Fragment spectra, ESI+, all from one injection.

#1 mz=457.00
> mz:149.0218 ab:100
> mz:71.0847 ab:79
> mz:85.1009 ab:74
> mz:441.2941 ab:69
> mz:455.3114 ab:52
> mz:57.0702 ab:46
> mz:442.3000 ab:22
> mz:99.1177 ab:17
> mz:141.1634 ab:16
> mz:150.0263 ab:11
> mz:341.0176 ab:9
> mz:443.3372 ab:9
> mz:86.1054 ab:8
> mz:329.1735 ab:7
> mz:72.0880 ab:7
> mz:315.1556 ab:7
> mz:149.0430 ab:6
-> Low-mass fragments fit 141.1634 C10H21+, 85.1009 C6H13+, 57.0702 C4H9+. It comes off at 18.0 min.

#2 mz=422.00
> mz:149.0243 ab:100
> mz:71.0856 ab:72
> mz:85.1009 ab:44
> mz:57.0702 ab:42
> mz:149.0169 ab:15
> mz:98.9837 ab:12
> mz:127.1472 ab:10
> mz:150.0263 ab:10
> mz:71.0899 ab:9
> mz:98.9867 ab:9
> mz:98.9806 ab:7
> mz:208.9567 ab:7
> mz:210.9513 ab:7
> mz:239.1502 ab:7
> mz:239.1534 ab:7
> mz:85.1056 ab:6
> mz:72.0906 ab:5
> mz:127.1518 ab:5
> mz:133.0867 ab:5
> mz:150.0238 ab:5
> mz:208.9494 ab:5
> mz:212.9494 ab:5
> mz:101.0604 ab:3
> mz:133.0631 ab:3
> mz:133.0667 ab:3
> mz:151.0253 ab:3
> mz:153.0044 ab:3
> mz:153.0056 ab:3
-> Low-mass fragments fit 85.1009 C6H13+, 71.0856 C5H11+, 57.0702 C4H9+. It comes off at 18.0 min.

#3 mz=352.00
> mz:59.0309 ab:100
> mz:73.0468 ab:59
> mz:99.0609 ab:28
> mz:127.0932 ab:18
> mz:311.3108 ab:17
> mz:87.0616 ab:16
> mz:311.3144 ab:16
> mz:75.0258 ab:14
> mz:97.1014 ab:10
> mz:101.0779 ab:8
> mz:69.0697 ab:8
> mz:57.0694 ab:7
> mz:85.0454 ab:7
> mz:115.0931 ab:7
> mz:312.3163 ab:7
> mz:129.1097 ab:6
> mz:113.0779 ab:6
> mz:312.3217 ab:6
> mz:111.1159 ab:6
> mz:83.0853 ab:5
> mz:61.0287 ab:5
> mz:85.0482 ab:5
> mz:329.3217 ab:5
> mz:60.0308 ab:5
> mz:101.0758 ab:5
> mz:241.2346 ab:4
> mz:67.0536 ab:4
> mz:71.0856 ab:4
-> Low-mass fragments fit 97.1014 C7H13+, 83.0853 C6H11+, 69.0697 C5H9+, 61.0287 C2H5O2+, 57.0694 C4H9+. It comes off at 18.0 min.

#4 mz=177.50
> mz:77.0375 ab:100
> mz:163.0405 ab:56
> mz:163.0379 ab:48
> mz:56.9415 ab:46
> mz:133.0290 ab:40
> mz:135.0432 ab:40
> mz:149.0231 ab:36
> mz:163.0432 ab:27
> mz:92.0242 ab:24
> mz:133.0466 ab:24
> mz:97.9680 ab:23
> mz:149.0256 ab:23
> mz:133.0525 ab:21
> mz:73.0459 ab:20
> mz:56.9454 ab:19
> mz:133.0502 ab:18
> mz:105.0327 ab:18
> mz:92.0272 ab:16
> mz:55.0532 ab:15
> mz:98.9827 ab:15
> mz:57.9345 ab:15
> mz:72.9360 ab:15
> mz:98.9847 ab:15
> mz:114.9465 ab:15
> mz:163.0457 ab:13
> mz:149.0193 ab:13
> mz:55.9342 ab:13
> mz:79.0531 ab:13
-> No annotation. It comes off at 18.0 min.

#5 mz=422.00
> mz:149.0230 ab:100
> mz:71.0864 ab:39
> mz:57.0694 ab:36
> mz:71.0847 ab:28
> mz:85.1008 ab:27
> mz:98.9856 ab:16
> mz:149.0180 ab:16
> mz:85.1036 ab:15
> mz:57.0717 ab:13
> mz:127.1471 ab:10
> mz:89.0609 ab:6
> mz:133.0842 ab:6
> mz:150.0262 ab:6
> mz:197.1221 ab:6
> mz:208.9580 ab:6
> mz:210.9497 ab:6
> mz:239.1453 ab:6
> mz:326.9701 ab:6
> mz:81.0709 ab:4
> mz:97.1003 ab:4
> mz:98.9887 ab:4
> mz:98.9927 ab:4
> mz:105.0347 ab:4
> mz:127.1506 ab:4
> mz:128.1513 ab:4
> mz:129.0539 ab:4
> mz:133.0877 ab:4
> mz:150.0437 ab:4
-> Low-mass fragments fit 149.0230 C8H5O3+, 85.1008 C6H13+. It comes off at 18.0 min.

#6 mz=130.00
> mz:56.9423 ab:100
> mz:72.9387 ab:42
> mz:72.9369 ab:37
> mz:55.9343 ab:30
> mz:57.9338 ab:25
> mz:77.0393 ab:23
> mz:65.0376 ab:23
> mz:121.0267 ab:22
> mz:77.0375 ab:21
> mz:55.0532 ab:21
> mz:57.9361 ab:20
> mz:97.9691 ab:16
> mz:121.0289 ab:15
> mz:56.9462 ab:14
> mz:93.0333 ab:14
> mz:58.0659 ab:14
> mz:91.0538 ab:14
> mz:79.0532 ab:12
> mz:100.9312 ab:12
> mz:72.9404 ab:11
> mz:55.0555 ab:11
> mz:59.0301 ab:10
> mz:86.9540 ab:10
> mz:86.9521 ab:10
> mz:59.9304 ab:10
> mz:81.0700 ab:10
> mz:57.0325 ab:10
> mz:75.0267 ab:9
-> No confident match or formula. It comes off at 18.0 min.

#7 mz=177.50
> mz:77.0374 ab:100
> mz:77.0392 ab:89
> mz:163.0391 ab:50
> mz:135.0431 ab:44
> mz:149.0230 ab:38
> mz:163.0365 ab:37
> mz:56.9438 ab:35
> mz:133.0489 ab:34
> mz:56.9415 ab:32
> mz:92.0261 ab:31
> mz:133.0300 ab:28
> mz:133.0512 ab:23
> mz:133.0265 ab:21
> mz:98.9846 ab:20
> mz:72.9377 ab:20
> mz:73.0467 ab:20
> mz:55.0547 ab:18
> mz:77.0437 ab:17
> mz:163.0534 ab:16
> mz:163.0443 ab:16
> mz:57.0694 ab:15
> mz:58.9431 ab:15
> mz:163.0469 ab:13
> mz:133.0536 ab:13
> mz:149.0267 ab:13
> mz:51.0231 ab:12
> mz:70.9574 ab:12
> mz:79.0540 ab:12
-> Unknown. It comes off at 18.0 min.

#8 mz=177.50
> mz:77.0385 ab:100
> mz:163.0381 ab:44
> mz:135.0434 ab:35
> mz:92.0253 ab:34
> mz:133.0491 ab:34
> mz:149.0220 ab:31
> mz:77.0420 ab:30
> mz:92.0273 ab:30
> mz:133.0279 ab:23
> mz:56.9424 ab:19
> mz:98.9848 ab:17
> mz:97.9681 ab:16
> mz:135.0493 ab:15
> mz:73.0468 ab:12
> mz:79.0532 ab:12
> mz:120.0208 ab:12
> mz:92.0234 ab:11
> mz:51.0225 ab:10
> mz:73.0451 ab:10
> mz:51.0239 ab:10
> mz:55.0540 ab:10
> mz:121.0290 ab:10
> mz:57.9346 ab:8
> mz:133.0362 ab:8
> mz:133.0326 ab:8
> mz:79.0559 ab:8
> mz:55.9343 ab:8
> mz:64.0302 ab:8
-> No annotation. It comes off at 17.9 min.

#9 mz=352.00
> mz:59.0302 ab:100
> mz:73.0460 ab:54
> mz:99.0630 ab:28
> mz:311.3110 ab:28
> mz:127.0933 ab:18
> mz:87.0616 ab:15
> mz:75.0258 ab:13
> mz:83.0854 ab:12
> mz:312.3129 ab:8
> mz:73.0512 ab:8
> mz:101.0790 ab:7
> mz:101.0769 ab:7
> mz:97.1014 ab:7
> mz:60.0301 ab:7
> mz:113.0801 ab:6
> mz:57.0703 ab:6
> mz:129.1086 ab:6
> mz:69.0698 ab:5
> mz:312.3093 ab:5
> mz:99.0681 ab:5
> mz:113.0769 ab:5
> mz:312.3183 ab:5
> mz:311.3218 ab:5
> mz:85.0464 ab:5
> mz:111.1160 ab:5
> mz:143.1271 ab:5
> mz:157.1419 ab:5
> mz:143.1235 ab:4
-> Low-mass fragments fit 97.1014 C7H13+, 83.0854 C6H11+, 69.0698 C5H9+, 57.0703 C4H9+. It comes off at 17.9 min.

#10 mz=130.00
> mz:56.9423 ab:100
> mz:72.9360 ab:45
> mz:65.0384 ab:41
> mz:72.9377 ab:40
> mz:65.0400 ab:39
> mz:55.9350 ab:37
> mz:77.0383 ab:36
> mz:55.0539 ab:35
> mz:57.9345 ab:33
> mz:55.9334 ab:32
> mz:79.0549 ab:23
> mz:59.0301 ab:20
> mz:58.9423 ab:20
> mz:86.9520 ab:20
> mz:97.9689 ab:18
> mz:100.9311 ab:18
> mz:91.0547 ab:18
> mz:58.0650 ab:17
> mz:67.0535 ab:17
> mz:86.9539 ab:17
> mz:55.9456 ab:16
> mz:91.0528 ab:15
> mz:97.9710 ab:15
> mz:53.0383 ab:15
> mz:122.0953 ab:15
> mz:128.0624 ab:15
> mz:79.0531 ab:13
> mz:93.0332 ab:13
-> No annotation. It comes off at 18.0 min.

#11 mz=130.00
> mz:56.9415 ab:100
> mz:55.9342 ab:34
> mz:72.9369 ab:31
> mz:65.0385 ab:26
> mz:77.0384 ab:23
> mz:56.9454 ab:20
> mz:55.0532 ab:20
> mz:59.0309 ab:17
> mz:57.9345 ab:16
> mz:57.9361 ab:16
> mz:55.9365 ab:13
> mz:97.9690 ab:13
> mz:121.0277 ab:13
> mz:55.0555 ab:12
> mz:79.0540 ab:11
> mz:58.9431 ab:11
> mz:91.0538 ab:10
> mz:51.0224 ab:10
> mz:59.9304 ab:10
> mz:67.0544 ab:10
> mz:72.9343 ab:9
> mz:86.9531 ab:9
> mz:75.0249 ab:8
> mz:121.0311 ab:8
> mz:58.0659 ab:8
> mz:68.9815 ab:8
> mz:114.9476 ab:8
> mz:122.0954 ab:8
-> No annotation. It comes off at 18.0 min.

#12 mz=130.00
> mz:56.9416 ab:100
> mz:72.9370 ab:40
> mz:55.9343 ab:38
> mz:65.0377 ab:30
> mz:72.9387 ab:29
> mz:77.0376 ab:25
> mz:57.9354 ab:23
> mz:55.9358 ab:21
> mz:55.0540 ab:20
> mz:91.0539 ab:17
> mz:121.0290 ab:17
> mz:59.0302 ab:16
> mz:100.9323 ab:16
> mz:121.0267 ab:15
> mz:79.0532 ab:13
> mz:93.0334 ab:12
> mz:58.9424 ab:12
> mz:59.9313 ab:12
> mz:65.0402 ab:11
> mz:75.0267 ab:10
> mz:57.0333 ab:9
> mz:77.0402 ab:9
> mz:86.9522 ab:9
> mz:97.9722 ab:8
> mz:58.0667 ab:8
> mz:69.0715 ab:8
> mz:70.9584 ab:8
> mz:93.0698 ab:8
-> Unknown. It comes off at 17.9 min.

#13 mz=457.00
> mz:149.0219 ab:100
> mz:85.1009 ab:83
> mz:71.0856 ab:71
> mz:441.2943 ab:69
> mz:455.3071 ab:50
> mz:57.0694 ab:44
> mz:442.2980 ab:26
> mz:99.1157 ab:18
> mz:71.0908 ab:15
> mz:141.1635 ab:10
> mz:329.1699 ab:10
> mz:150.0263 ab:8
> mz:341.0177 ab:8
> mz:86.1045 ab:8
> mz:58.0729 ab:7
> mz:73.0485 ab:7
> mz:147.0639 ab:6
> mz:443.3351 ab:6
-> Low-mass fragments fit 141.1635 C10H21+, 85.1009 C6H13+, 71.0856 C5H11+, 57.0694 C4H9+. It comes off at 18.0 min.

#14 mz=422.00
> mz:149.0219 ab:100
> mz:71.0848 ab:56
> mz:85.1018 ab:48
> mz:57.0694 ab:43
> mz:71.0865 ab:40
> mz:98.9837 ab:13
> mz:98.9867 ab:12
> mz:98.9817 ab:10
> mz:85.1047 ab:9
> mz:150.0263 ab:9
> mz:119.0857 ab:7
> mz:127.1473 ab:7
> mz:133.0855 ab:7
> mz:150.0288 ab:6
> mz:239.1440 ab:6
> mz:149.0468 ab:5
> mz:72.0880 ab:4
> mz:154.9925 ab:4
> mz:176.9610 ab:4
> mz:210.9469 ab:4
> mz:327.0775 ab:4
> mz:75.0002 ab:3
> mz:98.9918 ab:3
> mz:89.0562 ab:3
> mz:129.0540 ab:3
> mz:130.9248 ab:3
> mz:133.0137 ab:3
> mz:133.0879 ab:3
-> Low-mass fragments fit 119.0857 C9H11+, 57.0694 C4H9+. It comes off at 18.0 min.

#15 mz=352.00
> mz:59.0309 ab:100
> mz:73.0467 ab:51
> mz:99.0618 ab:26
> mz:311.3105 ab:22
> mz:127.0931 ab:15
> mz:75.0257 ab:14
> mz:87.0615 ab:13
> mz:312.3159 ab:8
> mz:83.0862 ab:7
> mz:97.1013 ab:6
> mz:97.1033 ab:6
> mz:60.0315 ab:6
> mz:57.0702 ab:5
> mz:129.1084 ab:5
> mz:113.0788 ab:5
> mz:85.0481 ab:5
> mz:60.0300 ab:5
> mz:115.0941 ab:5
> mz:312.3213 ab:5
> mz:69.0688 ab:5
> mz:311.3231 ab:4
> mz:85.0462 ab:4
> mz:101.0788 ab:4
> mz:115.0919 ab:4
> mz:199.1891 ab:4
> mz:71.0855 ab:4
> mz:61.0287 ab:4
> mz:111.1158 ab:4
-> Low-mass fragments fit 97.1013 C7H13+, 57.0702 C4H9+. It comes off at 18.0 min.

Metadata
Method: in-house method, reversed-phase LC-HRMS
Run type: blank
Keywords: Network
MassIVE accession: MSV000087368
